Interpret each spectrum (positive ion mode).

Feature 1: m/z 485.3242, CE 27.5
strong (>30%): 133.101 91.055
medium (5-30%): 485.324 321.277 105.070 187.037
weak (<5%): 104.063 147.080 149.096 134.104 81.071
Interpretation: Likely formula C28H46O5 ([M+Na]+, ion C28H46NaO5+).
Assigned peaks: 91.055: C7H7+ | 105.070: C8H9+ | 133.101: C10H13+ | 187.037: C9H8NaO3+ | 321.277: C19H38NaO2+ (C9H8O3 lost) | 485.324: C28H46NaO5+ precursor

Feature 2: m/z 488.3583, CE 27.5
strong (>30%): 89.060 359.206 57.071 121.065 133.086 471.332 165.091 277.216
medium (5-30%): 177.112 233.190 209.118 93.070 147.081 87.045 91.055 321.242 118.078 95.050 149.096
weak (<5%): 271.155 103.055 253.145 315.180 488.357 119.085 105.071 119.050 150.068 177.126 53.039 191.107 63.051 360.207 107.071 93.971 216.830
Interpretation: [M+NH4]+ of C26H46O7, probably CC(C)(C)CC(C)(C)c1ccc(OCCOCCOCCOCCOCCOCCO)cc1.
Structure candidates for C26H46O7 [M+NH4]+, most likely first: CC(C)(C)CC(C)(C)c1ccc(OCCOCCOCCOCCOCCOCCO)cc1 (78%) | none of these (22%)
Assigned peaks: 57.071: C4H9+ (*C(C)(C)C) | 87.045: C4H7O2+ | 91.055: C7H7+ | 93.070: C7H9+ | 95.050: C6H7O+ | 103.055: C8H7+ | 105.071: C8H9+ | 119.085: C9H11+ | 121.065: C8H9O+ | 147.081: C10H11O+ | 149.096: C10H13O+ | 165.091: C10H13O2+ | 209.118: C12H17O3+ | 233.190: C16H25O+ (*CCOc1ccc(C(C)(C)CC(C)(C)C)cc1) | 271.155: C14H23O5+ | 315.180: C16H27O6+ (C10H23NO lost) | 359.206: C18H31O7+ (*c1ccc(OCCOCCOCCOCCOCCOCCO)cc1) | 471.332: C26H47O7+ (NH3 lost) | 488.357: C26H50NO7+ precursor

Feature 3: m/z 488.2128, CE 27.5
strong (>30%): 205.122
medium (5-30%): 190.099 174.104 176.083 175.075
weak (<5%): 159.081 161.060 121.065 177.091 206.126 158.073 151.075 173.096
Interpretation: Tentative formulas, best first: C22H34NO11+ (96% of fragment height). If right, neutral C22H30O11, [M+NH4]+. Assuming C22H34NO11+: peaks explained: 205.122 C13H17O2+, 175.075 C11H11O2+, 161.060 C10H9O2+, 159.081 C11H11O+.

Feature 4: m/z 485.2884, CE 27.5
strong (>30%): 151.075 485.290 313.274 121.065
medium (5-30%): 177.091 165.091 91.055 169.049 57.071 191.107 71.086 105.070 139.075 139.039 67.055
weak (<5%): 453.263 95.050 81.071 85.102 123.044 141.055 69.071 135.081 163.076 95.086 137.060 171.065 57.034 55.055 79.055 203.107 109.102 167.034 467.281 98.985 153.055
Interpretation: Tentative formulas, best first: C22H46O9P+ (82% of fragment height); C29H41O6+ (85% of fragment height). If right, neutral C22H45O9P, [M+H]+. Assuming C22H46O9P+: peaks explained: 313.274 C19H37O3+, 191.107 C12H15O2+, 177.091 C11H13O2+, 169.049 C8H9O4+, 165.091 C10H13O2+, 151.075 C9H11O2+, 141.055 C7H9O3+, 139.075 C8H11O2+, 139.039 C7H7O3+, 123.044 C7H7O2+, 121.065 C8H9O+, 105.070 C8H9+, 95.050 C6H7O+, 91.055 C7H7+, 85.102 C6H13+, 81.071 C6H9+, 71.086 C5H11+, 67.055 C5H7+, 57.071 C4H9+.

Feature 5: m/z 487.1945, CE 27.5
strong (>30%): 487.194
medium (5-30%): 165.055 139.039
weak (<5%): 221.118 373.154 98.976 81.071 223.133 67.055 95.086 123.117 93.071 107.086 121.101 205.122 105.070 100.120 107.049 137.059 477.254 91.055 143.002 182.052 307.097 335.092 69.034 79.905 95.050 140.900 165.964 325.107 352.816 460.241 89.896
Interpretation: Tentative composition C24H32NaO9+.
Assigned peaks: 67.055: C5H7+ | 69.034: C4H5O+ | 81.071: C6H9+ | 91.055: C7H7+ | 93.071: C7H9+ | 95.086: C7H11+ | 105.070: C8H9+ | 107.049: C7H7O+ | 107.086: C8H11+ | 121.101: C9H13+ | 123.117: C9H15+ | 137.059: C8H9O2+ | 139.039: C7H7O3+ | 165.055: C9H9O3+ | 205.122: C13H17O2+ | 221.118: C13H17O3+ | 223.133: C13H19O3+ | 487.194: C24H32NaO9+ precursor

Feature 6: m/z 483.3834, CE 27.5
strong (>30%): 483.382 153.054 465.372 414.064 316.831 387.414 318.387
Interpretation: Tentative composition C32H51O3+.

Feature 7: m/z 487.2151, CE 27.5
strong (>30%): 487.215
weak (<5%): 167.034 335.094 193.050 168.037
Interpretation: Tentative composition C21H36NaO11+.
Assigned peaks: 167.034: C8H7O4+ | 193.050: C10H9O4+ | 335.094: C11H20NaO10+ (C10H16O lost) | 487.215: C21H36NaO11+ precursor

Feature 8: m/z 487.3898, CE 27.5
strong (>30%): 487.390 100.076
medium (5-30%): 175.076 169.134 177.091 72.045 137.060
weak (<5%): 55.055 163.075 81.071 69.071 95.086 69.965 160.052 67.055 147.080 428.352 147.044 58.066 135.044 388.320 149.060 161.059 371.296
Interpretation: Tentative composition C30H51N2O3+.
Assigned peaks: 55.055: C4H7+ | 69.071: C5H9+ | 72.045: C3H6NO+ | 81.071: C6H9+ | 95.086: C7H11+ | 100.076: C5H10NO+ | 137.060: C8H9O2+ | 163.075: C10H11O2+ | 169.134: C9H17N2O+ | 175.076: C11H11O2+ | 177.091: C11H13O2+ | 487.390: C30H51N2O3+ precursor

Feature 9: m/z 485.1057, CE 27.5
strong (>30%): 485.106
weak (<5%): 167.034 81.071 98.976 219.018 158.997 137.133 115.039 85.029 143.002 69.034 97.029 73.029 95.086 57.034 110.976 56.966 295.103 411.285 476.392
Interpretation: By mass alone: 137.133 C10H17+, 115.039 C5H7O3+, 95.086 C7H11+.

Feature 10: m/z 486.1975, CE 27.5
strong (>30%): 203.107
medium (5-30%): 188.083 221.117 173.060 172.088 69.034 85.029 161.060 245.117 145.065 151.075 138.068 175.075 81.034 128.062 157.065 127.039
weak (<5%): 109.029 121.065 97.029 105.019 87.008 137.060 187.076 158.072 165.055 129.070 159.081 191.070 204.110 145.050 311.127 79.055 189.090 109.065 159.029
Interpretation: Tentative composition C22H32NO11+.
Assigned peaks: 69.034: C4H5O+ | 81.034: C5H5O+ | 85.029: C4H5O2+ | 97.029: C5H5O2+ | 105.019: C3H5O4+ | 109.029: C6H5O2+ | 121.065: C8H9O+ | 127.039: C6H7O3+ | 145.065: C10H9O+ | 151.075: C9H11O2+ | 157.065: C11H9O+ | 161.060: C10H9O2+ | 172.088: C12H12O+• | 173.060: C11H9O2+ | 175.075: C11H11O2+ | 188.083: C12H12O2+• | 203.107: C13H15O2+ | 221.117: C13H17O3+ | 245.117: C15H17O3+

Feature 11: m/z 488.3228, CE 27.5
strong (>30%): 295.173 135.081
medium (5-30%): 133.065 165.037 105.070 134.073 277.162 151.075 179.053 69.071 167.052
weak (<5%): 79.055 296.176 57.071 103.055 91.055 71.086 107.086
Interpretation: Tentative formulas, best first: C26H50NO3S2+ (79% of fragment height). If right, neutral C26H49NO3S2, [M+H]+. Assuming C26H50NO3S2+: peaks explained: 295.173 C17H27O2S+, 179.053 C10H11OS+, 167.052 C9H11OS+, 165.037 C9H9OS+, 151.075 C9H11O2+, 135.081 C9H11O+, 133.065 C9H9O+, 105.070 C8H9+, 79.055 C6H7+, 69.071 C5H9+.

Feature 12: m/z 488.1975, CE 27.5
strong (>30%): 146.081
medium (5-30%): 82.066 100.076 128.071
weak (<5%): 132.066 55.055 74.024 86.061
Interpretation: Tentative composition C18H34NO14+.
Assigned peaks: 55.055: C4H7+ | 82.066: C5H8N+ | 100.076: C5H10NO+ | 128.071: C6H10NO2+ | 132.066: C5H10NO3+ | 146.081: C6H12NO3+

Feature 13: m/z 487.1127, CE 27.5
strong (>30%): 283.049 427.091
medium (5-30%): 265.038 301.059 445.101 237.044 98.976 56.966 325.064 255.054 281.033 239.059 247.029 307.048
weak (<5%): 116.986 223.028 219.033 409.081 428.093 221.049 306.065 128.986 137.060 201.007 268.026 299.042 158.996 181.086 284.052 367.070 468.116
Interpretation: Losses from the precursor: C2H4O2 to 427.091. Tentative formulas, best first: C18H23N4O10S+ (88% of fragment height).

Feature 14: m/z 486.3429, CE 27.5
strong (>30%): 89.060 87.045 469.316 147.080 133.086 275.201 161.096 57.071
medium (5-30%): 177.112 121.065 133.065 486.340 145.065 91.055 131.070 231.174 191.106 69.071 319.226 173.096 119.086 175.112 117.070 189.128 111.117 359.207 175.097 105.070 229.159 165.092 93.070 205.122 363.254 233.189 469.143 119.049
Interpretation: Tentative composition C26H48NO7+.
Assigned peaks: 57.071: C4H9+ | 69.071: C5H9+ | 87.045: C4H7O2+ | 91.055: C7H7+ | 93.070: C7H9+ | 105.070: C8H9+ | 111.117: C8H15+ | 117.070: C9H9+ | 119.049: C8H7O+ | 119.086: C9H11+ | 121.065: C8H9O+ | 131.070: C6H11O3+ | 133.065: C9H9O+ | 145.065: C10H9O+ | 147.080: C10H11O+ | 161.096: C11H13O+ | 165.092: C10H13O2+ | 173.096: C12H13O+ | 175.097: C8H15O4+ | 175.112: C12H15O+ | 189.128: C13H17O+ | 191.106: C12H15O2+ | 205.122: C13H17O2+ | 229.159: C16H21O+ | 231.174: C16H23O+ | 233.189: C16H25O+ | 359.207: C18H31O7+ (C8H17N lost) | 469.316: C26H45O7+ (NH3 lost) | 486.340: C26H48NO7+ precursor

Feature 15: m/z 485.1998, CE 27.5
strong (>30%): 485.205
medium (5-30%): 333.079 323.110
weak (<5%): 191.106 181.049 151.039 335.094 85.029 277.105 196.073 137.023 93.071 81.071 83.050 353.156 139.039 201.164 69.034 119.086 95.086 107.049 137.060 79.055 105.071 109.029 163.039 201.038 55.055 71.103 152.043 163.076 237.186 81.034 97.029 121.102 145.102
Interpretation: By mass alone: 85.029 C4H5O2+, 83.050 C5H7O+. Tentative formulas, best first: C21H34NaO11+ (92% of fragment height); C27H33O6S+ (92% of fragment height).

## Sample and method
Study organism: Ardisia japonica
Mass spectrometer: Q Exactive
Project: Reference metabolome of Ardisia japonica, several tissues, redundant spectra removed
